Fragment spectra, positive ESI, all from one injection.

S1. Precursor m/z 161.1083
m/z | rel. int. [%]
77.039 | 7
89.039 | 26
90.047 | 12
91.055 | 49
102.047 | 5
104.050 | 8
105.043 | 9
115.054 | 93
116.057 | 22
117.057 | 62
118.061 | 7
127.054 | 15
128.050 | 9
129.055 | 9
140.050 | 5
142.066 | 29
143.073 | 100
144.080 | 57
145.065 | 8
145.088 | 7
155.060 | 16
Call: Likely Tryptamine, NCCc1c[nH]c2ccccc12 (C10H12N2, [M+H]+). Class: Indoles and derivatives. (p = 0.76). tR 2.7 min.
Fragment ions: 144.080 C10H10N+ loss of NH3 | 143.073 C10H9N+• | 117.057 C8H7N+• | 115.054 C9H7+ loss of CH6N2 | 104.050 C7H6N+ loss of C3H7N | 91.055 C7H7+ loss of C3H6N2 | 90.047 C7H6+• | 89.039 C7H5+ loss of C3H8N2 | 77.039 C6H5+ phenyl
Structure candidates for C10H12N2 [M+H]+, most likely first: Tryptamine, NCCc1c[nH]c2ccccc12, p=76% | something else, p=24%

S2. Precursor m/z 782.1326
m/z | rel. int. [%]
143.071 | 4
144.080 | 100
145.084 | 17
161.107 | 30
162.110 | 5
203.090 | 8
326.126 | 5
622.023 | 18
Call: Low-mass fragments fit 161.107 C10H13N2+, 144.080 C10H10N+. tR 2.7 min.

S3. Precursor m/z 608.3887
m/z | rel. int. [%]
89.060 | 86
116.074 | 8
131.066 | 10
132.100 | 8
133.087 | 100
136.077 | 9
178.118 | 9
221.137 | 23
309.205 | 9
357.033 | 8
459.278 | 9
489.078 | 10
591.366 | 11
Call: Likely HO-PEG13-OH, OCCOCCOCCOCCOCCOCCOCCOCCOCCOCCOCCOCCOCCO (C26H54O14, [M+NH4]+). Class: Organooxygen compounds. A better scan would help confirm this. (p = 0.80). tR 3.6 min.
Fragment ions: 309.205 C18H29O4+ | 221.137 C10H21O5+ (piece *CCOCCOCCOCCOCCO) | 133.087 C6H13O3+ (piece *CCOCCOCCO) | 89.060 C4H9O2+ (piece *CCOCCO)
Structure candidates for C26H54O14 [M+NH4]+, most likely first: HO-PEG13-OH, OCCOCCOCCOCCOCCOCCOCCOCCOCCOCCOCCOCCOCCO, p=80% | something else, p=20%

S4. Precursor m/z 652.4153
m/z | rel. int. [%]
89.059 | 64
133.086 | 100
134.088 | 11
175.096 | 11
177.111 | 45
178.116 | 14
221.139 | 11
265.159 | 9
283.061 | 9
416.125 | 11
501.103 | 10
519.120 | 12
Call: Likely HO-PEG14-OH, OCCOCCOCCOCCOCCOCCOCCOCCOCCOCCOCCOCCOCCOCCO (C28H58O15, [M+NH4]+). Class: Organooxygen compounds. (p = 0.83). tR 3.7 min.
Fragment ions: 265.159 C19H21O+ | 221.139 C10H21O5+ (piece *CCOCCOCCOCCOCCO) | 175.096 C8H15O4+ | 133.086 C6H13O3+ (piece *CCOCCOCCO) | 89.059 C4H9O2+ (piece *CCOCCO)
Structure candidates for C28H58O15 [M+NH4]+, most likely first: HO-PEG14-OH, OCCOCCOCCOCCOCCOCCOCCOCCOCCOCCOCCOCCOCCOCCO, p=83% | something else, p=17%

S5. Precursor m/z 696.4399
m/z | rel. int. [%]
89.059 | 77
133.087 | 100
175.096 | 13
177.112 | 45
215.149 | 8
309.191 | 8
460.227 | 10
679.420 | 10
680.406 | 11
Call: Composition C30H66NO16+; not identified further. Class: Organooxygen compounds. (p = 0.99). tR 3.7 min.
Fragment ions: 680.406 C29H62NO16+ loss of CH4 | 309.191 C14H29O7+ | 175.096 C8H15O4+ | 89.059 C4H9O2+

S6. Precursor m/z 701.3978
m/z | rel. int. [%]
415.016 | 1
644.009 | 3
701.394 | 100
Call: Composition C30H62NaO16+; not identified further. Another ion of the same compound would help confirm this. tR 3.7 min.

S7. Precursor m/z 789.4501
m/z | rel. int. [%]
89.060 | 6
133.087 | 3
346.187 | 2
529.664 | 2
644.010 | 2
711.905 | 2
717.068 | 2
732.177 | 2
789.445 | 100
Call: Ion formula probably C34H70NaO18+. A better scan would help confirm this. tR 3.8 min.

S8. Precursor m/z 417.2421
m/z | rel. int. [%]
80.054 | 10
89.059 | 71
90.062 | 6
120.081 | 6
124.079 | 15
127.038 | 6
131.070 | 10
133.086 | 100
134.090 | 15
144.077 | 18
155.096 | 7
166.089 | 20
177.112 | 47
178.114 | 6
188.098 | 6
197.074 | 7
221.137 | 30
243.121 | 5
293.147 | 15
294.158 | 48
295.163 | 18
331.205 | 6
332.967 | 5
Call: Likely magnesium adduct ion: MgC13H37N4O9+. (p = 0.59). tR 3.9 min.

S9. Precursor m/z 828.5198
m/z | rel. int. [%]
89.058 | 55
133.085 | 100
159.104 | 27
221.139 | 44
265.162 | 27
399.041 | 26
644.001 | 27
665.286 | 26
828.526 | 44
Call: Ion formula probably C36H78NO19+. Class: Organooxygen compounds. A better scan would help confirm this. (p = 0.80). tR 3.9 min.
Fragment ions: 221.139 C10H21O5+ | 159.104 C11H13N+• | 133.085 C6H13O3+

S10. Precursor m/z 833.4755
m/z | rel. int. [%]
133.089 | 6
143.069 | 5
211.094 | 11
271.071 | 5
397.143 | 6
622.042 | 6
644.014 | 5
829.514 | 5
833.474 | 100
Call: Ion formula probably C36H74NaO19+. Another ion of the same compound would help confirm this. tR 3.9 min.

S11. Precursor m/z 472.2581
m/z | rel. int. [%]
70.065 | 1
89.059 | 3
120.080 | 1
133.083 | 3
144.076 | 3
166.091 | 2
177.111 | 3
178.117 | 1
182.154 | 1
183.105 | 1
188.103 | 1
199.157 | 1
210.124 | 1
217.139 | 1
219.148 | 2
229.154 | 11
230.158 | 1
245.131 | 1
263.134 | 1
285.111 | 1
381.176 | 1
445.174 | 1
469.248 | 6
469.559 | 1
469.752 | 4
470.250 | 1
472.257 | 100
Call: Low-mass fragments fit 144.076 C5H10N3O2+, 120.080 C8H10N+, 89.059 C4H9O2+, 70.065 C4H8N+. tR 4.0 min.

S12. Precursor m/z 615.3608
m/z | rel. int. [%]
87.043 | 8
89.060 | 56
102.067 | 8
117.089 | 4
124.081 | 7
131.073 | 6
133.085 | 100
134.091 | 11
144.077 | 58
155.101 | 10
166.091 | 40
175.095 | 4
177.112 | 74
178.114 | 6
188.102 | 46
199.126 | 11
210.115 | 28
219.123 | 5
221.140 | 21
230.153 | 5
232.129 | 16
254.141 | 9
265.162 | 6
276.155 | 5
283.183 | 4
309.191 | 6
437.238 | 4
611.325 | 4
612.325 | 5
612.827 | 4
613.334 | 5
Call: Ion formula probably C28H55O14+. This spectrum alone may not be enough to confirm it. tR 4.2 min.

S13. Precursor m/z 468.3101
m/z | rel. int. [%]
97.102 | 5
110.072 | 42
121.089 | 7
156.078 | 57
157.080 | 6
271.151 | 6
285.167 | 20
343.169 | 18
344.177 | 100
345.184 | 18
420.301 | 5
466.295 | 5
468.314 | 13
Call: Composition C24H42N3O6+; not identified further. A better scan would help confirm this. Much of the strong signal is not assigned to this ion. tR 4.2 min.

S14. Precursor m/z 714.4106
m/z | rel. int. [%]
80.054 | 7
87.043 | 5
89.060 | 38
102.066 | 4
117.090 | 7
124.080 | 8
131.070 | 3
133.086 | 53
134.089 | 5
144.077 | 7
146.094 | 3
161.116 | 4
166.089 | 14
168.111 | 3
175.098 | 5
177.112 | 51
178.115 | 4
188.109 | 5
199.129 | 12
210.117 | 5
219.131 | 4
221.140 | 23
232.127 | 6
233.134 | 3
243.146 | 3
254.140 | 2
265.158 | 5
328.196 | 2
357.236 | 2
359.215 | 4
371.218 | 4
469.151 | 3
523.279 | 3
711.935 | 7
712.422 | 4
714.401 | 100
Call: Low-mass fragments fit 144.077 C5H10N3O2+, 133.086 C6H13O3+, 131.070 C6H11O3+, 89.060 C4H9O2+. tR 4.3 min.

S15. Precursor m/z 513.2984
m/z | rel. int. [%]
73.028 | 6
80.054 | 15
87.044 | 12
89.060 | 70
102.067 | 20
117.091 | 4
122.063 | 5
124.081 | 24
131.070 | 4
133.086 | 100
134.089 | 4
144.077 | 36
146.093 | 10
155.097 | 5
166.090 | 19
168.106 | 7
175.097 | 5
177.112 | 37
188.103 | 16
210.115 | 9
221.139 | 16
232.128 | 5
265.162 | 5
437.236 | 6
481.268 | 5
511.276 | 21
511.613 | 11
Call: Low-mass fragments fit 133.086 C6H13O3+, 87.044 C4H7O2+, 73.028 C3H5O2+. tR 4.3 min.

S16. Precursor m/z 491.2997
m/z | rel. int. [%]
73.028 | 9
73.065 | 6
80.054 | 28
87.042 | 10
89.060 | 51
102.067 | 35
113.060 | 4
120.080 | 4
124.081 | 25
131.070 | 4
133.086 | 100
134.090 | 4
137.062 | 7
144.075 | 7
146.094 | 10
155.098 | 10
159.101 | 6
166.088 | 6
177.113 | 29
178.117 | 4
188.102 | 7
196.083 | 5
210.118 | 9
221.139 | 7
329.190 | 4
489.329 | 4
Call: Low-mass fragments fit 159.101 C8H15O3+, 133.086 C6H13O3+, 89.060 C4H9O2+, 73.065 C4H9O+. tR 4.4 min.

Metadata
Organism: Homo sapiens
MS platform: maXis
Study design: Stool and serum metabolomes of patients with inflammatory bowel disease (Crohn's disease, ulcerative colitis) and healthy controls were profiled by untargeted LC-MS/MS. The design compares disease groups and sample types to find molecular signatures of Crohn's disease location and severity.
Clinical group: Crohn's disease
Material: feces
Title: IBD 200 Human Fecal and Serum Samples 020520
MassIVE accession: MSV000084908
